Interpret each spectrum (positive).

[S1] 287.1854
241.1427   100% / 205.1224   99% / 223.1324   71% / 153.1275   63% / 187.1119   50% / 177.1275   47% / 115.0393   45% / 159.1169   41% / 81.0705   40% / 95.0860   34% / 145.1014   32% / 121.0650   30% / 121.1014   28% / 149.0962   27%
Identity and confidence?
C15H27O5+; most likely C15H26O5 as [M+H]+. No structure assigned. Estimated probability 0.86. RT 569 s.
Peaks:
  205.1224 C13H17O2+ (C2H10O3 lost)
  187.1119 C13H15O+
  177.1275 C12H17O+
  159.1169 C12H15+
  153.1275 C10H17O+
  149.0962 C10H13O+
  145.1014 C11H13+
  121.0650 C8H9O+
  115.0393 C5H7O3+
  95.0860 C7H11+
  81.0705 C6H9+

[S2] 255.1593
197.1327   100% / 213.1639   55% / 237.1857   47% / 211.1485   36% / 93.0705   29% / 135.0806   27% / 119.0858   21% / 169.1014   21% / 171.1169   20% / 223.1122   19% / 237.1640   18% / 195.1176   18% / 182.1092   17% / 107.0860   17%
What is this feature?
The ion is C14H23O4+. A better scan would help confirm this. Estimated probability 0.95. RT 569 s.
Peaks:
  182.1092 C14H14+•
  171.1169 C13H15+ (CH8O4 lost)
  169.1014 C13H13+ (CH10O4 lost)
  135.0806 C9H11O+
  119.0858 C9H11+
  107.0860 C8H11+
  93.0705 C7H9+

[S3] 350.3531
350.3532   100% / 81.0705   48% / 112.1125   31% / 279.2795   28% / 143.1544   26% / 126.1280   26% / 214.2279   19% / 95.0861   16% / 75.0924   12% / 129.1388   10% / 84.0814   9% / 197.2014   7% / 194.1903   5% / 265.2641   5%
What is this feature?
[M+H]+ of C22H43N3; a weak lead is CC(C)=CCCC(C)=CCCC(C)=CCNCCCNCCCCN or something close to it. Likely class: Organonitrogen compounds. Estimated probability 0.52. RT 567 s.
Peaks:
  350.3532 C22H44N3+ precursor
  279.2795 C18H35N2+ (C4H9N lost)
  265.2641 C17H33N2+ (C5H11N lost)
  214.2279 C12H28N3+
  197.2014 C12H25N2+
  194.1903 C13H24N+
  143.1544 C8H19N2+
  129.1388 C7H17N2+
  126.1280 C8H16N+
  112.1125 C7H14N+
  95.0861 C7H11+
  84.0814 C5H10N+
  81.0705 C6H9+
  75.0924 C3H11N2+

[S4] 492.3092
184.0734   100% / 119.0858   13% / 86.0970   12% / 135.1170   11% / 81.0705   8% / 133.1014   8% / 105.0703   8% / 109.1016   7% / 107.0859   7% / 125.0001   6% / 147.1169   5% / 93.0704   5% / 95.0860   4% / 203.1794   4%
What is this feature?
Tentatively the lipid LPC 16:2 (C24H46NO7P, [M+H]+). Estimated probability 0.57. RT 566 s.
Peaks:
  184.0734 C5H15NO4P+
  147.1169 C11H15+
  135.1170 C10H15+
  125.0001 C2H6O4P+
  119.0858 C9H11+
  109.1016 C8H13+
  107.0859 C8H11+
  105.0703 C8H9+
  95.0860 C7H11+
  93.0704 C7H9+
  86.0970 C5H12N+
  81.0705 C6H9+

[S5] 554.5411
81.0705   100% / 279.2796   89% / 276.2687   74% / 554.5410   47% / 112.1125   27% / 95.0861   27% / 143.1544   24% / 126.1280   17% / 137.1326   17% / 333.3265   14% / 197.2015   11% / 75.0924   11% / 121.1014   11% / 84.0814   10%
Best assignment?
Ion formula probably C37H68N3+. Estimated probability 0.57. RT 571 s.
Peaks:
  554.5410 C37H68N3+ precursor
  333.3265 C22H41N2+
  279.2796 C18H35N2+
  276.2687 C19H34N+
  197.2015 C12H25N2+
  143.1544 C8H19N2+
  137.1326 C10H17+
  126.1280 C8H16N+
  112.1125 C7H14N+
  95.0861 C7H11+
  84.0814 C5H10N+
  81.0705 C6H9+
  75.0924 C3H11N2+

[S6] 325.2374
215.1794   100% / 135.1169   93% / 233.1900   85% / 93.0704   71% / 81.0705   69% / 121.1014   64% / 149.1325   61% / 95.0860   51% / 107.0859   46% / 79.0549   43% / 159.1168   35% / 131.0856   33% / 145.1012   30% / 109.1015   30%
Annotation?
Likely the lipid MG 16:3 (C19H32O4, [M+H]+). Estimated probability 0.88. RT 571 s.
Peaks:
  233.1900 C16H25O+ (C3H8O3 lost)
  215.1794 C16H23+
  159.1168 C12H15+
  149.1325 C11H17+
  145.1012 C11H13+
  135.1169 C10H15+
  131.0856 C10H11+
  109.1015 C8H13+
  107.0859 C8H11+
  95.0860 C7H11+
  93.0704 C7H9+
  81.0705 C6H9+
  79.0549 C6H7+

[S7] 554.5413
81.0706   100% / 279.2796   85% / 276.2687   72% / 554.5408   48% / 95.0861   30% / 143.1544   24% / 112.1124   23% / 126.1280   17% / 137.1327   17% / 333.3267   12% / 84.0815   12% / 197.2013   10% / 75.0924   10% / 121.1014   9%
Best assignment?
Ion formula probably C37H68N3+. Estimated probability 0.57. RT 565 s.
Peaks:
  554.5408 C37H68N3+ precursor
  333.3267 C22H41N2+
  279.2796 C18H35N2+
  276.2687 C19H34N+
  197.2013 C12H25N2+
  143.1544 C8H19N2+
  137.1327 C10H17+
  126.1280 C8H16N+
  112.1124 C7H14N+
  95.0861 C7H11+
  84.0815 C5H10N+
  81.0706 C6H9+
  75.0924 C3H11N2+

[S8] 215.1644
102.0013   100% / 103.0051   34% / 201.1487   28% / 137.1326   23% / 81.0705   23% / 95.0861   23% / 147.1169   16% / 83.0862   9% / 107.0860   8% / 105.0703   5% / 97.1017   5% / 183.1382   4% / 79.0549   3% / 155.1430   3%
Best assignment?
C12H23O3+; most likely C12H22O3 as [M+H]+. No structure assigned. RT 564 s.

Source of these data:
Source given for the study: environmental samples
Instrument: Q Exactive
Preparation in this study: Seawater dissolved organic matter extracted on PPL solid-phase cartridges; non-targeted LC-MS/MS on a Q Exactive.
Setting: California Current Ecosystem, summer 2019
Extract: PPL solid-phase extraction
Material: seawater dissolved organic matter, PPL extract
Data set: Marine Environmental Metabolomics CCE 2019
